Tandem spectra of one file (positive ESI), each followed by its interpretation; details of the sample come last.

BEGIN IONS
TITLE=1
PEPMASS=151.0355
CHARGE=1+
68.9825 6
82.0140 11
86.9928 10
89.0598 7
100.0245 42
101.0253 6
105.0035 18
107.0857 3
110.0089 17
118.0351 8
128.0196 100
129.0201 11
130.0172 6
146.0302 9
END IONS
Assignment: Likely magnesium adduct ion: MgC5H7N2O2+. Eluted at 161 s.

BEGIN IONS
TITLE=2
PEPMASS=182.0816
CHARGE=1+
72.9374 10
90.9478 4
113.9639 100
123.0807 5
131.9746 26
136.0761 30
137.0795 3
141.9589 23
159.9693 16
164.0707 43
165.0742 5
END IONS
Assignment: Tentative composition C9H12NO3+. Much of the strong signal is not assigned to this ion. Eluted at 162 s.

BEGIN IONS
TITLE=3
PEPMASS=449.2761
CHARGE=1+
53.0180 5
70.0656 9 C4H8N+
78.9381 5
84.0812 11 C5H10N+
86.0967 10 C5H12N+
120.0814 8 C8H10N+
130.0865 9 C6H12NO2+
168.1025 19 C9H14NO2+
215.1397 9 C10H19N2O3+
215.8460 7
229.2264 6
261.1600 15 C15H21N2O2+
279.1712 11 C15H23N2O3+
307.1298 9 C15H19N2O5+
315.1066 8
386.2449 19 C22H32N3O3+ loss of CH5NO2
386.8249 7
449.2762 100 C23H37N4O5+ precursor
END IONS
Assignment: Tentative composition C23H37N4O5+. Eluted at 161 s.
Possible structures for C23H36N4O5 [M+H]+ (probability): CC(=O)NC(CC(C)C)C(=O)NC(Cc1ccccc1)C(=O)NC(CCCCN)C(=O)O (in silico): 0.04; CC(=O)NC(Cc1ccccc1)C(=O)NC(CC(C)C)C(=O)NC(CCCCN)C(=O)O (in silico): 0.03; CC(=O)NC(CC(C)C)C(=O)NC(CCCCN)C(=O)NC(Cc1ccccc1)C(=O)O (in silico): 0.03; none of these: 0.90

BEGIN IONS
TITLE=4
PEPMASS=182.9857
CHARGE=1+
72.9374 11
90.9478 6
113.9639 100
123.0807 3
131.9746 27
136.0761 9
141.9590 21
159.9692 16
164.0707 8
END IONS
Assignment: Reads as inorganic or metal-containing ion. Eluted at 164 s.

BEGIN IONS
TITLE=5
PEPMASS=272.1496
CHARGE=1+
81.0700 12 C6H9+
84.9599 13
86.0966 10 C5H12N+
90.9766 9
95.0855 8 C7H11+
101.0598 12 C5H9O2+
107.0493 7 C7H7O+
109.0649 12 C7H9O+
109.1015 8 C8H13+
110.0604 31 C6H8NO+
111.0443 15 C6H7O2+
123.0805 9 C8H11O+
124.0760 47 C7H10NO+
126.0917 8 C7H12NO+
130.1229 9 C7H16NO+
133.1016 10 C10H13+
138.0555 23 C7H8NO2+
147.1172 8 C11H15+
152.0709 57 C8H10NO2+
162.0551 12
166.0866 26 C9H12NO2+
170.0814 20 C8H12NO3+
172.0763 8 C11H10NO+
179.1073 7 C11H15O2+ loss of C2H7NO3
180.0658 100
180.1023 10 C10H14NO2+ loss of C3H8O3
181.0691 13
182.0818 14 C9H12NO3+ loss of C4H10O2
192.9116 10
198.0767 13 C9H12NO4+ loss of C4H10O
198.1139 9
208.0972 22 C11H14NO3+ loss of C2H8O2
209.0814 16 C11H13O4+ loss of C2H9NO
226.1076 86 C11H16NO4+ loss of C2H6O
227.1114 10
237.1124 8 C13H17O4+ loss of H2O + NH3
END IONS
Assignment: Ion C13H22NO5+, likely [M+H]+ of C13H21NO5; structure open. Eluted at 163 s.

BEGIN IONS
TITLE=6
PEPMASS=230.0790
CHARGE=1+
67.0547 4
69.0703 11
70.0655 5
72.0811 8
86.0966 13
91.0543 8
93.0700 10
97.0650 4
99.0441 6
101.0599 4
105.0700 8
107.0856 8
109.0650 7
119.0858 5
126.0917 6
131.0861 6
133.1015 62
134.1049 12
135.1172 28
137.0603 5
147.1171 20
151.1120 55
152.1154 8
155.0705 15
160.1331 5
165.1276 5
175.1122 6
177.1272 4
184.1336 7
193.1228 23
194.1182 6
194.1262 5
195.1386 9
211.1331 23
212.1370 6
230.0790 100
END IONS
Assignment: Composition C11H13NNaO3+; not identified further. This ion alone may not settle the call. Eluted at 160 s.

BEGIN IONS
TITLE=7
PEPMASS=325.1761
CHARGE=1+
83.0857 4 C6H11+
126.0916 9 C7H12NO+
136.0761 9 C8H10NO+
164.0707 100 C9H10NO2+
165.0741 11
182.0816 75 C9H12NO3+
183.0850 9
END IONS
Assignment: Ion C16H25N2O5+, likely [M+H]+ of C16H24N2O5; structure open. A better scan would help confirm this. Eluted at 161 s.

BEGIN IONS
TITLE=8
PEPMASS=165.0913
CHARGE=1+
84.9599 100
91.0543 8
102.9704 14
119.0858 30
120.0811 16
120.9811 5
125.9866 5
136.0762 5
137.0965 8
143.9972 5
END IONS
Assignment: Losses from the precursor: CH2O2 to 119.0858. Fragments with one fitting formula: 137.0965 C9H13O+, 120.0811 C8H10N+, 119.0858 C9H11+, 91.0543 C7H7+. Possible markers: 120.0811 (phenylalanine immonium). Eluted at 160 s.
